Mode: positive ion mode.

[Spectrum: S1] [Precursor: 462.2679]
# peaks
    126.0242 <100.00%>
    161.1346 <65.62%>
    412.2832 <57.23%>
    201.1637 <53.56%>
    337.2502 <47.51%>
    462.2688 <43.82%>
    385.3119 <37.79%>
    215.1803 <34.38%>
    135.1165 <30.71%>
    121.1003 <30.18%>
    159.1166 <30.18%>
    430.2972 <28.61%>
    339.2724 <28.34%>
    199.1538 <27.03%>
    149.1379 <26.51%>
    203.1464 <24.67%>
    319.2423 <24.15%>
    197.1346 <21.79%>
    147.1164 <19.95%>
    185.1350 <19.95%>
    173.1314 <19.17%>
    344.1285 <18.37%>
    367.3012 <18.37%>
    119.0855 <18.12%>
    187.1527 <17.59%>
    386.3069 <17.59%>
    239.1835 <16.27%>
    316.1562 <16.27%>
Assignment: Composition C26H40NO4S+; not identified further. May be an in-source fragment. It comes off at 371 s.

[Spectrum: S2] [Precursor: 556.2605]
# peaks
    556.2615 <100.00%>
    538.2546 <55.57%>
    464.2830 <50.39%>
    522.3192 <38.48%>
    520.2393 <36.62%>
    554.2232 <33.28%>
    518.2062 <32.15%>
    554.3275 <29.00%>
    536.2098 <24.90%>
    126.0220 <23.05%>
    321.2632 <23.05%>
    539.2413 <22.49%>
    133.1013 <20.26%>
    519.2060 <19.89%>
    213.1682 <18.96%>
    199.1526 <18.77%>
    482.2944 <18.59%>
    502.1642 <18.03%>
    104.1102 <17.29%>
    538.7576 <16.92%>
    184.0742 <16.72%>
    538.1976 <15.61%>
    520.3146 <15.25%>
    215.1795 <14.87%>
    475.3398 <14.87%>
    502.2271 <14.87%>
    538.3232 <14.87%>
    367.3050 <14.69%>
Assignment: Losses from the precursor: H2O to 538.2546. By mass alone: 133.1013 C10H13+. It comes off at 372 s.

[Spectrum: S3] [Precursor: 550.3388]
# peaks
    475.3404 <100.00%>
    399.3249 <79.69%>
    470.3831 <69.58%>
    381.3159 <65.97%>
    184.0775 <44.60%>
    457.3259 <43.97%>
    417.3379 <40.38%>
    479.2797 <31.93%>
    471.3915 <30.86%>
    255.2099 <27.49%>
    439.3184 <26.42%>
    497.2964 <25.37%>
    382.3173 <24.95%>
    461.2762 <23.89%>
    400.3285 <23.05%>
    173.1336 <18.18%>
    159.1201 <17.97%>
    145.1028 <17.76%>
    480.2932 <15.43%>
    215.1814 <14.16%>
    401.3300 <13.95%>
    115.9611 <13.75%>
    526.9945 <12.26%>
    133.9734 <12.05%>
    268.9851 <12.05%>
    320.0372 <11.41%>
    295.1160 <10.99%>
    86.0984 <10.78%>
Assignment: Losses from the precursor: SO3 to 470.3831. Tentative composition C27H52NO8S+. It comes off at 385 s.

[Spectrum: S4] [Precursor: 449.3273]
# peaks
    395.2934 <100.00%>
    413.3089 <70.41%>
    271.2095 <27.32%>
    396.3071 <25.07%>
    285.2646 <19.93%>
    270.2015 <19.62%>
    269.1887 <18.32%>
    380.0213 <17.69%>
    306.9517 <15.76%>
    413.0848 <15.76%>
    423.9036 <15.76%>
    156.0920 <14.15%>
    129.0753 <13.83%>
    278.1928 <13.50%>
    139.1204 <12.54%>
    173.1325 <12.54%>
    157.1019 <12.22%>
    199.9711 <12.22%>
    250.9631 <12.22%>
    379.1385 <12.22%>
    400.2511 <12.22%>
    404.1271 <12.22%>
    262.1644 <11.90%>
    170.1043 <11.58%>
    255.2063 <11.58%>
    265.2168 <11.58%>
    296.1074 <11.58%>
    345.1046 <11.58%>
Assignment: Losses from the precursor: 2 H2O to 413.3089. Tentative composition C27H45O5+. Much of the strong signal is not assigned to this ion. It comes off at 395 s.

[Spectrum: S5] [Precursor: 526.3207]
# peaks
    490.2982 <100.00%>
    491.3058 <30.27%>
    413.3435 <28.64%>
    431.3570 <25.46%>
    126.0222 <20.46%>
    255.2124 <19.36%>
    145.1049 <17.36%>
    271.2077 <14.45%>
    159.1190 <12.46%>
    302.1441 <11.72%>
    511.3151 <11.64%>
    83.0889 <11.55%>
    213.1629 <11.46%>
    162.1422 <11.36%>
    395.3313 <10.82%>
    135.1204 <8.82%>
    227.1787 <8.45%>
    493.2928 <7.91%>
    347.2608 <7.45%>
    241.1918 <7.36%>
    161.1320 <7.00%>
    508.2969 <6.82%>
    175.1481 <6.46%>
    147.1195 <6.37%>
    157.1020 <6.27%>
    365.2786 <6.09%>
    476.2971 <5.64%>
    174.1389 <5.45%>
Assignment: Peaks explained: 431.3570 C28H47O3+, 255.2124 C19H27+, 145.1049 C8H17S+, 126.0222 C2H8NO3S+. Composition C28H48NO6S+; not identified further. It comes off at 402 s.

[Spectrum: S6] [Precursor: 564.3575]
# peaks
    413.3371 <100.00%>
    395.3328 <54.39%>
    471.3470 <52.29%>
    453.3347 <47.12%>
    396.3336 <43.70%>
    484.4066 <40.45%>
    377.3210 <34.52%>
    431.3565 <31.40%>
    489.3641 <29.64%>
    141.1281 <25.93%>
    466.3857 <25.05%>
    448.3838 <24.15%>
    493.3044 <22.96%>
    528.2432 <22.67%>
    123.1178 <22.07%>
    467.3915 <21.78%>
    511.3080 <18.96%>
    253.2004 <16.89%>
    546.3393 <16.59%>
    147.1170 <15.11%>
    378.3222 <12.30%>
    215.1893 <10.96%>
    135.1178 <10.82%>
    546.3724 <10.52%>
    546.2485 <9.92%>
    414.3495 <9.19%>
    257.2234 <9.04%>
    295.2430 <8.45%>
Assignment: Tentative composition C28H54NO8S+. It comes off at 404 s.

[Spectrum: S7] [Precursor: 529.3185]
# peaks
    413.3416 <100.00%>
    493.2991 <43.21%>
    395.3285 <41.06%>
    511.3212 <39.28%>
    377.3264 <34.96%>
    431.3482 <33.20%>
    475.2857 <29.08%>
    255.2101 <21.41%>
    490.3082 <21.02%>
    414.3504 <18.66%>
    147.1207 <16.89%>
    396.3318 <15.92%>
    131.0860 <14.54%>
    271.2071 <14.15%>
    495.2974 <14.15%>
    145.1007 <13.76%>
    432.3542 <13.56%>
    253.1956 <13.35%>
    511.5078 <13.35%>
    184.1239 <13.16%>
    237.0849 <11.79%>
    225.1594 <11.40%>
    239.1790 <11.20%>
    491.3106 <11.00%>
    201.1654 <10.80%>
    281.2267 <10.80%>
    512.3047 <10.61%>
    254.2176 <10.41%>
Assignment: Losses from the precursor: 2 H2O to 493.2991. Peaks explained: 493.2991 C28H45O5S+, 271.2071 C19H27O+, 253.1956 C19H25+, 201.1654 C15H21+, 147.1207 C8H19S+, 131.0860 C10H11+. Composition C28H49O7S+; not identified further. It comes off at 406 s.

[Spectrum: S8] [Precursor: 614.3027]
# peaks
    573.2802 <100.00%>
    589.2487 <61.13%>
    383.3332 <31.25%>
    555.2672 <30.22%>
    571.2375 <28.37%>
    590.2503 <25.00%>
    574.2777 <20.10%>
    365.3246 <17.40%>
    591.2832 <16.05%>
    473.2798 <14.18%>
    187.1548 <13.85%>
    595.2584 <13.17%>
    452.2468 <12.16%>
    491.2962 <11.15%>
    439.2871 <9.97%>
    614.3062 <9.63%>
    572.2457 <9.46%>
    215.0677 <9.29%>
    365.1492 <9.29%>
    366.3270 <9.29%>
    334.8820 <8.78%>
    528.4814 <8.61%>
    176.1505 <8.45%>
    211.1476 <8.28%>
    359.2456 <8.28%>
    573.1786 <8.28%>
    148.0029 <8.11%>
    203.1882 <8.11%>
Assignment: Unknown. It comes off at 424 s.

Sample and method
Organism or sample type: Mus musculus
Instrument: maXis 4G
Preparation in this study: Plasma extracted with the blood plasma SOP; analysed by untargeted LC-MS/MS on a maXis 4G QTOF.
Sample: group: germ-free mouse
Data set: Nobel twin study blood plasma
MassIVE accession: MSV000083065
